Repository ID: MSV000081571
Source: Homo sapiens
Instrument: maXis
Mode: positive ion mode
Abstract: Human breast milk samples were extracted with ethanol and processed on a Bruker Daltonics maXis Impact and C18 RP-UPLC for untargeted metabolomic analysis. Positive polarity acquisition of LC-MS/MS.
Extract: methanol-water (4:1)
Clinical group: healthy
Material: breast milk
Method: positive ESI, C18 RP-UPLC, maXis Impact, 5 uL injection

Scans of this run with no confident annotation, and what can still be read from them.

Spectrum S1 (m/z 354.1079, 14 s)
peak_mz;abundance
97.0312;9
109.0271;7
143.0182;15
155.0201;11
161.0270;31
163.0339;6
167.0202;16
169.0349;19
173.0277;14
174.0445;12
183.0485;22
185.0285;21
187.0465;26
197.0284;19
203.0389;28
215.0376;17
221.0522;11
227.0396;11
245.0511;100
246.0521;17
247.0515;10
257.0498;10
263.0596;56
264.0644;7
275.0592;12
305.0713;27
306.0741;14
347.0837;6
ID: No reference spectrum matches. No confident formula. Mass differences fit C6H12O6 to 174.0445.

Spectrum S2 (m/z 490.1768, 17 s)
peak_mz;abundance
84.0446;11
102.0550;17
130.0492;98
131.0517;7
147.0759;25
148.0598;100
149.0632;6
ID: Reads as magnesium adduct ion (MgC17H30N4O11+).

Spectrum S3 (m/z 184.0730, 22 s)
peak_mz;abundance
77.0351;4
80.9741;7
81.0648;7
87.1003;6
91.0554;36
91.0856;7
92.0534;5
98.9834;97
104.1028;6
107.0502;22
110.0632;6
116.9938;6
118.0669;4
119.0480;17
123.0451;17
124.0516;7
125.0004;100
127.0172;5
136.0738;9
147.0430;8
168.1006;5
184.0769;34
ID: [M]+ of C5H15NO4P, probably Phosphocholine, C[N+](C)(C)CCOP(=O)([O-])O.
Possible structures for C5H14NO4P [M]+ (probability): 89% Phosphocholine, C[N+](C)(C)CCOP(=O)([O-])O; 11% none of these
Fragment ions: 80.9741 H2O3P+; 98.9834 H4O4P+ loss of C5H11N; 125.0004 C2H6O4P+ loss of C3H9N

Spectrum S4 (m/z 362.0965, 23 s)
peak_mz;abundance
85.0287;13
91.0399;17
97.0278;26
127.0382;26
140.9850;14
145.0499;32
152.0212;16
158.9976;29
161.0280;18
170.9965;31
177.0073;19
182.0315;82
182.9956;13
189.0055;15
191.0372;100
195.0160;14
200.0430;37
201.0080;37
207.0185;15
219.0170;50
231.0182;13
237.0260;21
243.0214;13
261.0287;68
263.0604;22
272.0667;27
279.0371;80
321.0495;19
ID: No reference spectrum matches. No confident formula. Mass differences fit C6H10O5 to 200.0430. By mass alone: 85.0287 C4H5O2+.

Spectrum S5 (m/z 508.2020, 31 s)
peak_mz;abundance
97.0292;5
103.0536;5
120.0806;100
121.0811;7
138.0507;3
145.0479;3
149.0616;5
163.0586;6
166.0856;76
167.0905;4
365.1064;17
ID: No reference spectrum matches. No confident formula. By mass alone: 120.0806 C8H10N+, 103.0536 C8H7+. Commonly read as 120.0806 (phenylalanine immonium), though other structures fit.

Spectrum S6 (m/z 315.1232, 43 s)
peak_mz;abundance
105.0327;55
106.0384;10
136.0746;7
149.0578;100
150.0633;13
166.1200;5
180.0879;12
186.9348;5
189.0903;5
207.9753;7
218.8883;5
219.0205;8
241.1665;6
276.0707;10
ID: Composition C18H19O5+; not identified further. This scan alone may not settle the call. Much of the strong signal is not assigned to this ion.

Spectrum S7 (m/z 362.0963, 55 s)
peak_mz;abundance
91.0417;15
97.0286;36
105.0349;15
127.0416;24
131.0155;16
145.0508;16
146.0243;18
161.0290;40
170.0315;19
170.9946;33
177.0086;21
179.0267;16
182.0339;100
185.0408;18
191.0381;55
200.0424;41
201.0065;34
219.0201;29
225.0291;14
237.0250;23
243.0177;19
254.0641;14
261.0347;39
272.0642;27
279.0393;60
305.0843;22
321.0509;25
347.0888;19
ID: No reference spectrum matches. No confident formula. Mass differences fit C6H10O5 to 200.0424, C6H12O6 to 182.0339. By mass alone: 145.0508 C7H5N4+, 97.0286 C5H5O2+.

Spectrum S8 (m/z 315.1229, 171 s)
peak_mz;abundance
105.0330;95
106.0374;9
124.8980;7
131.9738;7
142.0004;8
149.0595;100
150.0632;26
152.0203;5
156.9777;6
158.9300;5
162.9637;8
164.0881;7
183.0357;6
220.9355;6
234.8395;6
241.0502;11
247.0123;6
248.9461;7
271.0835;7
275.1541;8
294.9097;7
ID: [M+H]+ of C18H18O5; probably Diethylene glycol dibenzoate, O=C(OCCOCCOC(=O)c1ccccc1)c1ccccc1 or a near isomer. Class: Benzene and substituted derivatives.
Possible structures for C18H18O5 [M+H]+ (probability): 42% Diethylene glycol dibenzoate, O=C(OCCOCCOC(=O)c1ccccc1)c1ccccc1; 58% none of these
Fragment ions: 105.0330 C7H5O+; 149.0595 C9H9O2+; 241.0502 C14H9O4+ loss of C4H10O

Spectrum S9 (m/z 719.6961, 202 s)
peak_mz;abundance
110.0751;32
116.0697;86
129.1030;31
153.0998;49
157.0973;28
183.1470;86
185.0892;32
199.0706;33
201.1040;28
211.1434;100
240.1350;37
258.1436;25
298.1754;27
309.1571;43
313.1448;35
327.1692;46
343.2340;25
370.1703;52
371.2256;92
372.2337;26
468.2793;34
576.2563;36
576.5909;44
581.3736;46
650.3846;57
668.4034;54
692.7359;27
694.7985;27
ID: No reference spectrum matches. No confident formula. By mass alone: 157.0973 C7H13N2O2+, 129.1030 C6H13N2O+.

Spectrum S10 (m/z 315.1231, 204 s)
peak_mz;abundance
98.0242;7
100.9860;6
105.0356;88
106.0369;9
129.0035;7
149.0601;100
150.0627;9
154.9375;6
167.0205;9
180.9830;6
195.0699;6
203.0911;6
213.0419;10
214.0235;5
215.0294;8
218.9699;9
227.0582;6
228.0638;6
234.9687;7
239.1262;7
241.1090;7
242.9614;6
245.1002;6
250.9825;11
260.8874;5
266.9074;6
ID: [M+H]+ of C18H18O5; probably Diethylene glycol dibenzoate, O=C(OCCOCCOC(=O)c1ccccc1)c1ccccc1 or a near isomer. Much of the strong signal is not assigned to this ion.

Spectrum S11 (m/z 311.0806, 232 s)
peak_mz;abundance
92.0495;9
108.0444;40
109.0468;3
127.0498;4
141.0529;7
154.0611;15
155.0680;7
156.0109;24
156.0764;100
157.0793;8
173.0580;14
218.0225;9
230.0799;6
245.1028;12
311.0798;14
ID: [M+H]+ of C12H14N4O4S, probably Sulfadimethoxine, COc1cc(NS(=O)(=O)c2ccc(N)cc2)nc(OC)n1. Class: Benzene and substituted derivatives.
Possible structures for C12H14N4O4S [M+H]+ (probability): 79% Sulfadimethoxine, COc1cc(NS(=O)(=O)c2ccc(N)cc2)nc(OC)n1; 9% sulphamoprine, COc1cc(OC)nc(NS(=O)(=O)c2ccc(N)cc2)n1; 5% Sulfadoxine, COc1ncnc(NS(=O)(=O)c2ccc(N)cc2)c1OC; 7% none of these
Fragment ions: 92.0495 C6H6N+ (piece *c1ccc(N)cc1); 108.0444 C6H6NO+; 127.0498 C5H7N2O2+; 154.0611 C6H8N3O2+ (piece *Nc1cc(OC)nc(OC)n1); 156.0109 C6H6NO2S+ (piece *S(=O)(=O)c1ccc(N)cc1); 156.0764 C6H10N3O2+ (piece *Nc1cc(OC)nc(OC)n1); 173.0580 C9H7N3O+•; 218.0225 C6H8N3O4S+ (piece *S(=O)(=O)Nc1cc(OC)nc(OC)n1); 245.1028 C12H13N4O2+ loss of H2O2S; 311.0798 C12H15N4O4S+ (precursor)

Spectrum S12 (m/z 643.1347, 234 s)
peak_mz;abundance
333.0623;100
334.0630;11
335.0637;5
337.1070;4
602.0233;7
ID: Ion formula probably C24H28N8NaO8S2+.

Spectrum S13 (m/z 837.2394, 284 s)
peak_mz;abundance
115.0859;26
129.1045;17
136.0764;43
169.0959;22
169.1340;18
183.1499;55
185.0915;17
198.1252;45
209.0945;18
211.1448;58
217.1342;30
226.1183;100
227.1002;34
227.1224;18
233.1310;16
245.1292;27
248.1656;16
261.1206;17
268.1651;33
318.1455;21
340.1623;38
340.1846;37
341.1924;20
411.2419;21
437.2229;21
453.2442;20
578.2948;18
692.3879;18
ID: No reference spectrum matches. No confident formula. By mass alone: 169.1340 C9H17N2O+, 136.0764 C8H10NO+, 115.0859 C5H11N2O+. Commonly read as 136.0764 (tyrosine immonium), though other structures fit.

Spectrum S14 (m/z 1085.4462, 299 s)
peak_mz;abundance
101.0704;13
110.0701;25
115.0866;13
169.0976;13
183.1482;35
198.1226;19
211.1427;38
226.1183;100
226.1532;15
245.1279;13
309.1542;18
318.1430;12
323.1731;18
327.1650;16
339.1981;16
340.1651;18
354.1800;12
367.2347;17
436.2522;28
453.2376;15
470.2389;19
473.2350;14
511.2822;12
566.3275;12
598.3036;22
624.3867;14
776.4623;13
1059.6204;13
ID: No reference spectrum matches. No confident formula. By mass alone: 115.0866 C5H11N2O+, 101.0704 C4H9N2O+.

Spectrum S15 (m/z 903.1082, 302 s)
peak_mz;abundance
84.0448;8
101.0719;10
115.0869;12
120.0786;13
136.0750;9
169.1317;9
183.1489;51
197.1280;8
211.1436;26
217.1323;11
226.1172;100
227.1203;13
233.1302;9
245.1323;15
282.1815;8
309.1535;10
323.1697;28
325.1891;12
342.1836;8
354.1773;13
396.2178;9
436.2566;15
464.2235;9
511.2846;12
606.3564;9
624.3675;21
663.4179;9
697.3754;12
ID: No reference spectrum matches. No confident formula. By mass alone: 115.0869 C5H11N2O+, 84.0448 C4H6NO+.

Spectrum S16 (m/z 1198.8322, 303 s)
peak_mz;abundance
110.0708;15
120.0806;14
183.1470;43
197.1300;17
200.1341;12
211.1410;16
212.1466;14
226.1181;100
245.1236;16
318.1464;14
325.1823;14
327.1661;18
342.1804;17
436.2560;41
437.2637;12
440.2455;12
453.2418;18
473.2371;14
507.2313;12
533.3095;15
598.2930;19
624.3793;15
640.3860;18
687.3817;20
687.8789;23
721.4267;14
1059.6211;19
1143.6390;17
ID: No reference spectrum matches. No confident formula. By mass alone: 120.0806 C8H10N+, 110.0708 C5H8N3+.

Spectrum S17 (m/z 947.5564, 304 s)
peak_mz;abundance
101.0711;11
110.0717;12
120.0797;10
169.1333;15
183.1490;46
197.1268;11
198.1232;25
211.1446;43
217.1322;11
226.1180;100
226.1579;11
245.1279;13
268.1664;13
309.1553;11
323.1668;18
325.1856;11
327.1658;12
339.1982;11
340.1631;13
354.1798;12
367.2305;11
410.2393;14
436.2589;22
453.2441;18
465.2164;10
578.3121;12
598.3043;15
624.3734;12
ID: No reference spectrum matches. No confident formula. By mass alone: 101.0711 C4H9N2O+.

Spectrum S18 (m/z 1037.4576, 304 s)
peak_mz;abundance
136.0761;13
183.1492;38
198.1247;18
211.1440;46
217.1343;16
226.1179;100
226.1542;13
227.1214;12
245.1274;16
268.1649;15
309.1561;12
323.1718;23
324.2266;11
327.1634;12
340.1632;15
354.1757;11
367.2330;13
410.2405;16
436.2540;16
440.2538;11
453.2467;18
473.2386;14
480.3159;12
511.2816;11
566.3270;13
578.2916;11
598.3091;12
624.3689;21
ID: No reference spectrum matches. No confident formula. By mass alone: 136.0761 C8H10NO+.

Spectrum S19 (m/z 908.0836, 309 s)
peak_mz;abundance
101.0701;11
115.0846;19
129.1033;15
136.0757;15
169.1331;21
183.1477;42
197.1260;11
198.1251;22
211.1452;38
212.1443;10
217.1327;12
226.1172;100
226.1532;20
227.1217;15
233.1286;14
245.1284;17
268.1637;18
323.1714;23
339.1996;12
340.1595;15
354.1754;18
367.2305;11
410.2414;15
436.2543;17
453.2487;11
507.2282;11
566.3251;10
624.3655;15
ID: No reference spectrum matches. No confident formula. By mass alone: 136.0757 C8H10NO+, 101.0701 C4H9N2O+. Commonly read as 136.0757 (tyrosine immonium), though other structures fit.
